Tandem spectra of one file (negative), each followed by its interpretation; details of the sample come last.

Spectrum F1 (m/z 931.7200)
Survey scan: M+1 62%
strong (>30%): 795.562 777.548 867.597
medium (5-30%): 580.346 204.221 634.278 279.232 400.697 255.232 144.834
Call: Best ion formula, uncertain: C56H99O10-. This scan alone may not settle the call. Much of the strong signal is not assigned to this ion. Retention 10.1 min. CE 35.

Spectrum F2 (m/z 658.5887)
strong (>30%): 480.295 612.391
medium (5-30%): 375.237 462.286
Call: Best ion formula, uncertain: C40H81ClNO3-. Another ion of the same compound would help confirm this. Much of the strong signal is not assigned to this ion. The spectrum may be mixed. Retention 10.1 min. CE 35.

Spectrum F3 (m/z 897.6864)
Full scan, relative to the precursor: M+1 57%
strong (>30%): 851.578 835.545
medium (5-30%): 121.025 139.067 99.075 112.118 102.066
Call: Best ion formula, uncertain: C48H99ClN2O8P-. Another ion of the same compound would help confirm this. Much of the strong signal is not assigned to this ion. Retention 10.2 min. CE 35.

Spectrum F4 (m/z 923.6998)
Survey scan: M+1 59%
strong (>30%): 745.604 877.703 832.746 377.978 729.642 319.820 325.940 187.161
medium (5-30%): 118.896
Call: Best ion formula, uncertain: C61H93O6-. The selected precursor is its M+2 isotope peak. Retention 10.2 min. CE 35.

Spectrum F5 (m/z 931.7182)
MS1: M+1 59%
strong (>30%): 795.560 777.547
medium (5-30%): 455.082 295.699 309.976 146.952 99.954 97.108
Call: Best ion formula, uncertain: C56H99O10-. This scan alone may not settle the call. Much of the strong signal is not assigned to this ion. Retention 10.2 min. CE 35.

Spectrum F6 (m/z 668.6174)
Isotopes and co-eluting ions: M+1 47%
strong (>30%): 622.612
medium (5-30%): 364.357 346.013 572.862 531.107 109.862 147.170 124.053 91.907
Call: Best ion formula, uncertain: C41H82NO5-. Estimated probability 0.75. Retention 10.2 min. CE 35.
Peak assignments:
364.357 C24H46NO-
622.612 C40H80NO3-

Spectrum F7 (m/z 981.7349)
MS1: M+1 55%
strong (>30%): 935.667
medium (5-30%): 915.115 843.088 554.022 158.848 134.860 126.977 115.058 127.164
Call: Best ion formula, uncertain: C60H101O10-. Another ion of the same compound would help confirm this. Much of the strong signal is not assigned to this ion. Retention 10.2 min. CE 35.

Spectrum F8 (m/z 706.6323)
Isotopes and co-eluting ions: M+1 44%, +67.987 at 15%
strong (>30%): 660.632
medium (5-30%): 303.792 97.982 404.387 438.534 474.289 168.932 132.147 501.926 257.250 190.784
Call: A weak lead: Cer 43:2;O2, C43H83NO3, [M+HCOO]-. Estimated probability 0.69. Retention 10.2 min. CE 35.
Peak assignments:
257.250 C16H33O2-
404.387 C27H50NO-
660.632 C43H82NO3-

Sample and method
Organism or sample type: Homo sapiens
Mass spectrometer: Obitrap ID-X Tribrid
This injection: method: HILIC, negative ESI, metabolomics; clinical group: deceased body donor; material: tibial bone; decomposition stage: Fresh; time: 2-10 days (fresh, pre-placement)
Study: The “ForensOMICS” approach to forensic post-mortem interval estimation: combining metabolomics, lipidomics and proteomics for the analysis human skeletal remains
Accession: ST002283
